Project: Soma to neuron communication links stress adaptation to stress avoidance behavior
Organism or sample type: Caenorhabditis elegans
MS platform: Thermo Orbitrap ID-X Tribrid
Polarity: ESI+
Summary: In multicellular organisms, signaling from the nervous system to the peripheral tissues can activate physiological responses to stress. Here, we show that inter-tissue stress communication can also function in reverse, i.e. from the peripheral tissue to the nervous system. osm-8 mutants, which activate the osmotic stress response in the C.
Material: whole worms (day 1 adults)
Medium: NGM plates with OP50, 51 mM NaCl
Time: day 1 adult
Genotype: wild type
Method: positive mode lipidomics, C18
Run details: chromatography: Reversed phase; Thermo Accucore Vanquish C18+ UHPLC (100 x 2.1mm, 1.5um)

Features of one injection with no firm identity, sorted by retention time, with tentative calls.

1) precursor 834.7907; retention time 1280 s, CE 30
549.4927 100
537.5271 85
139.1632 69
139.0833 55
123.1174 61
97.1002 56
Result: Best ion formula, uncertain: C53H104NO5+.

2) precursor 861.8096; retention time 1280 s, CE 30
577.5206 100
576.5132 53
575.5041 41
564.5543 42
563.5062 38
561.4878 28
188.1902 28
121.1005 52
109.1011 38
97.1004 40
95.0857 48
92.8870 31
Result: Best ion formula, uncertain: C55H106NO5+. What was isolated is the M+1 isotope of that ion. The spectrum may be mixed.

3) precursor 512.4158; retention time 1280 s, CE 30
327.2004 16 C14H31O8+
133.0859 100 C6H13O3+
89.0597 79 C4H9O2+
73.0912 12
68.0463 12
Result: Likely formula C26H54O8 ([M+NH4]+, ion C26H58NO8+). Class: Organooxygen compounds.
Possible structures for C26H54O8 [M+NH4]+ (probability): 0.34 Dodecylheptaglycol, CCCCCCCCCCCCOCCOCCOCCOCCOCCOCCOCCO; 0.14 CCCCCCOCCOCCOCCOCCOCCOCCOCCOCCCCCC; 0.09 CCCCCCCOCCOCCOCCOCCOCCOCCOCCOCCCCC; 0.43 something else

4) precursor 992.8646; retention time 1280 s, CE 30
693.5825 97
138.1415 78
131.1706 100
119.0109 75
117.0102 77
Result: Best ion formula, uncertain: C64H114NO6+. Some main peaks are unassigned, so the spectrum may be mixed.

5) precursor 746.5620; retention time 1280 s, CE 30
417.1980 27
302.0690 30
248.8844 27
133.0865 73 C6H13O3+
89.0598 100 C4H9O2+
Result: Likely formula C37H76O13 ([M+NH4]+, ion C37H80NO13+).
Possible structures for C37H76O13 [M+NH4]+ (probability): 0.16 CCCCCCCCCCCCCOCCOCCOCCOCCOCCOCCOCCOCCOCCOCCOCCOCCO; 0.84 something else

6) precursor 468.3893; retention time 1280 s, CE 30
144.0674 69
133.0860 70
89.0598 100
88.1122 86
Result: Best ion formula, uncertain: C24H54NO7+. A better scan would help confirm this.

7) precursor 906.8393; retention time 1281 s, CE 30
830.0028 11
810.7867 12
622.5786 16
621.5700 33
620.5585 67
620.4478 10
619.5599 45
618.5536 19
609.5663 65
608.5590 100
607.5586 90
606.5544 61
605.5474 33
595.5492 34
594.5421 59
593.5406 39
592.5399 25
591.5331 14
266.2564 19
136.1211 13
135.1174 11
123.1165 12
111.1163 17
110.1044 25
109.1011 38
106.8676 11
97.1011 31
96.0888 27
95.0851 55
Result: Best ion formula, uncertain: C57H110NO6+. What was isolated is the M+2 isotope of that ion.

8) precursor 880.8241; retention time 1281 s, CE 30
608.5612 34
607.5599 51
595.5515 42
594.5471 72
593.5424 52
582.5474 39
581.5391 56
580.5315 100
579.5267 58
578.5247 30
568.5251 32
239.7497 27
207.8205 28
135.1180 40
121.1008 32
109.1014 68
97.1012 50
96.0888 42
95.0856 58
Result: Best ion formula, uncertain: C55H108NO6+. What was isolated is the M+2 isotope of that ion.

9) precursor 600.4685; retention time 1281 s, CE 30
186.1898 15
133.0857 83 C6H13O3+
100.1234 15
89.0597 100 C4H9O2+
Result: Tentatively Polidocanol, CCCCCCCCCCCCOCCOCCOCCOCCOCCOCCOCCOCCOCCO or a related isomer (C30H62O10, [M+NH4]+). Class: Organooxygen compounds.
Possible structures for C30H62O10 [M+NH4]+ (probability): 0.32 Polidocanol, CCCCCCCCCCCCOCCOCCOCCOCCOCCOCCOCCOCCOCCO; 0.07 CCCCCCOCCOCCOCCOCCOCCOCCOCCOCCOCCOCCCCCC; 0.06 CCCCCCCOCCOCCOCCOCCOCCOCCOCCOCCOCCOCCCCC; 0.55 something else

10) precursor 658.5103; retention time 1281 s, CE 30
523.4600 36
377.8629 35
169.0739 38 C8H11NO3+•
133.0862 74 C6H13O3+
89.0598 100 C4H9O2+
Result: Best ion formula, uncertain: C33H72NO11+.

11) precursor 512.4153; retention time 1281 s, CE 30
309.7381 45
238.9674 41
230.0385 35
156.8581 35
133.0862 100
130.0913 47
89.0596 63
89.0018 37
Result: Best ion formula, uncertain: C26H58NO8+.

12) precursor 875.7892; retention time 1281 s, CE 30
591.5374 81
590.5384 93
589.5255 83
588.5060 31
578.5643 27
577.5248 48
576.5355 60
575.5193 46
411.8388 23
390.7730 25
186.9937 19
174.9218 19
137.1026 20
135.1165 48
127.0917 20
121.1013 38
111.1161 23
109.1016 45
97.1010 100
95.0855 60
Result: Ion formula C55H104NO6+; adduct and structure open. Class: Glycerolipids. What was isolated is the M+1 isotope of that ion. The spectrum may be mixed.

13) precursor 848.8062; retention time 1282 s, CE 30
786.6025 34
589.5397 100
575.4960 40
563.5013 85 C36H67O4+
561.4899 70
551.5386 97 C36H71O3+
549.4975 40
305.8339 33
179.9232 32
149.1328 34 C11H17+
111.1164 40 C8H15+
97.1013 71 C7H13+
95.0856 29 C7H11+
Result: Best ion formula, uncertain: C54H106NO5+.

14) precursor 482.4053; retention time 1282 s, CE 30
401.8966 11
283.1749 57 C12H27O7+
177.1129 27
133.0853 70
89.0596 100
Result: Tentatively CCCCCCCCCCCCCOCCOCCOCCOCCOCCOCCO or a related isomer (C25H52O7, [M+NH4]+). Class: Organooxygen compounds.
Possible structures for C25H52O7 [M+NH4]+ (probability): 0.32 CCCCCCCCCCCCCOCCOCCOCCOCCOCCOCCO; 0.68 something else

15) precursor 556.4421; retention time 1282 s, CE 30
371.2303 27
177.1119 30 C8H17O4+
165.9226 17
133.0860 80 C6H13O3+
89.0595 100 C4H9O2+
87.1102 15
Result: Likely Octaethylene glycol monododecyl ether, CCCCCCCCCCCCOCCOCCOCCOCCOCCOCCOCCOCCO or a close isomer (C28H58O9, [M+NH4]+). Class: Organooxygen compounds.
Possible structures for C28H58O9 [M+NH4]+ (probability): 0.74 Octaethylene glycol monododecyl ether, CCCCCCCCCCCCOCCOCCOCCOCCOCCOCCOCCOCCO; 0.26 something else

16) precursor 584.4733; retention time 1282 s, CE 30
371.2237 25
133.0860 72 C6H13O3+
105.0043 17
89.0593 100 C4H9O2+
Result: Tentatively CCCCCCCCCCCCCCOCCOCCOCCOCCOCCOCCOCCOCCO or a related isomer (C30H62O9, [M+NH4]+). Class: Organooxygen compounds.
Possible structures for C30H62O9 [M+NH4]+ (probability): 0.59 CCCCCCCCCCCCCCOCCOCCOCCOCCOCCOCCOCCOCCO; 0.41 something else
